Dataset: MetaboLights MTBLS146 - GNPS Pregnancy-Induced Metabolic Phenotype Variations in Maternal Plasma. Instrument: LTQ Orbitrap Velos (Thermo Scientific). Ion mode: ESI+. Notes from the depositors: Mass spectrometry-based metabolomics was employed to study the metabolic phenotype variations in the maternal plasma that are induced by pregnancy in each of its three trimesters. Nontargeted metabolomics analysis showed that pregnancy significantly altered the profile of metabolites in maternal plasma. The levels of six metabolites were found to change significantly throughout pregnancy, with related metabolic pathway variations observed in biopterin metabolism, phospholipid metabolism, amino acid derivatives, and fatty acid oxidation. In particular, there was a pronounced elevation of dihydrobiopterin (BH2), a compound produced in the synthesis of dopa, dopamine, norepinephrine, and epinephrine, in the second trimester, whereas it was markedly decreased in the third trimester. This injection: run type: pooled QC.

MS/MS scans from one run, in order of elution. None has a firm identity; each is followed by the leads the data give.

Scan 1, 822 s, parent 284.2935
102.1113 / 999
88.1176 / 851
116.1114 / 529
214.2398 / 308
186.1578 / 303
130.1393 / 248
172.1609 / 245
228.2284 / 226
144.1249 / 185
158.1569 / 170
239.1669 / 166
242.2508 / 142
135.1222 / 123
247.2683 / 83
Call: Tentative composition C18H38NO+. This scan alone may not settle the call. Much of the strong signal is not assigned to this ion.

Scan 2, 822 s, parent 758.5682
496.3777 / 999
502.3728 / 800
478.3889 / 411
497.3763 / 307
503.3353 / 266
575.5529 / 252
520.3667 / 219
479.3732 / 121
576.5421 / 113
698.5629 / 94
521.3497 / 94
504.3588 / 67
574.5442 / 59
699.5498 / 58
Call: Tentatively the lipid PC 34:2 (C42H80NO8P, [M+H]+). This scan alone may not settle the call.
Peak formulas, by exact mass: 478.3889: C29H52NO4+; 479.3732: C29H51O5+; 496.3777: C25H55NO6P+; 497.3763: C29H54O4P+; 575.5529: C35H76O3P+

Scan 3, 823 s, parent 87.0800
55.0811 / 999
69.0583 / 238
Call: Tentative composition C5H11O+. Much of the strong signal is not assigned to this ion.

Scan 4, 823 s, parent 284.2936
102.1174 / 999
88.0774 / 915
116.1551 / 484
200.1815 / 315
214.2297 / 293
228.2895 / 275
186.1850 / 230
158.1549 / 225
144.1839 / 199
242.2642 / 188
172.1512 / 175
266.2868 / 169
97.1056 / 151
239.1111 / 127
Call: Tentative composition C18H38NO+. Much of the strong signal is not assigned to this ion.

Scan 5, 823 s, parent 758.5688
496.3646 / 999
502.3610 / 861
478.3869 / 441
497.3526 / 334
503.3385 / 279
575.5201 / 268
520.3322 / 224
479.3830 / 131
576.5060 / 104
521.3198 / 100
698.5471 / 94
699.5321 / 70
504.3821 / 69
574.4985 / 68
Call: Tentative composition C42H81NO8P+. This scan alone may not settle the call.
Peak formulas, by exact mass: 478.3869: C29H52NO4+; 479.3830: C26H56O5P+; 502.3610: C27H53NO5P+; 504.3821: C27H55NO5P+; 521.3198: C26H50O8P+; 576.5060: C33H71NO4P+; 698.5471: C40H77NO6P+ loss of C2H4O2; 699.5321: C40H76O7P+ loss of C2H5NO

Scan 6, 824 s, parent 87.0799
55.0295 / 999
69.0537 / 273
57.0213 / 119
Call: Ion formula C5H11O+; adduct and structure open. This scan alone may not settle the call. Much of the strong signal is not assigned to this ion.

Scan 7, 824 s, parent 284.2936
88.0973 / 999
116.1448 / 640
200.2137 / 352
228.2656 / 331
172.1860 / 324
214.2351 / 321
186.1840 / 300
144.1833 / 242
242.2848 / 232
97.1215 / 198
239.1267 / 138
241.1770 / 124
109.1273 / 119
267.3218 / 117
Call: Tentative composition C18H38NO+. This scan alone may not settle the call. Much of the strong signal is not assigned to this ion.

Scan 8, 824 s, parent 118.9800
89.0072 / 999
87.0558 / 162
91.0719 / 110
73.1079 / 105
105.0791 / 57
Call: Reads as inorganic or metal-containing ion. This scan alone may not settle the call.

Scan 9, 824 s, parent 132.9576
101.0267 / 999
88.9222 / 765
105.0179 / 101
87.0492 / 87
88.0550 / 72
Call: Reads as inorganic or metal-containing ion. This scan alone may not settle the call.

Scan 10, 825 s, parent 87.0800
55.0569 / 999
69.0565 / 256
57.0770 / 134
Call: Tentative composition C5H11O+. This scan alone may not settle the call. Much of the strong signal is not assigned to this ion.

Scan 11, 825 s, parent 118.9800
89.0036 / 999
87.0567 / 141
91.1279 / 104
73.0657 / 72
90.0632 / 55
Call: Reads as inorganic or metal-containing ion. This scan alone may not settle the call.

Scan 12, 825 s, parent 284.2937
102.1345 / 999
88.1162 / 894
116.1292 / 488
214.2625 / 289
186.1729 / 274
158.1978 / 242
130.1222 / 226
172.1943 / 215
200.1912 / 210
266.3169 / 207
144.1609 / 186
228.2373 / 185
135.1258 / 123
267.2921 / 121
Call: Tentative composition C18H38NO+. This scan alone may not settle the call. Much of the strong signal is not assigned to this ion.

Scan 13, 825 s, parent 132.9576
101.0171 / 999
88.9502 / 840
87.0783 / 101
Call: Reads as inorganic or metal-containing ion. This scan alone may not settle the call.

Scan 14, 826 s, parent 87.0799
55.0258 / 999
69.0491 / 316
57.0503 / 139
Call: Tentative composition C5H11O+. This scan alone may not settle the call. Much of the strong signal is not assigned to this ion.

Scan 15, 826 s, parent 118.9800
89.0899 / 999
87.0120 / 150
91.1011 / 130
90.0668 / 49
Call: Reads as inorganic or metal-containing ion. This scan alone may not settle the call.
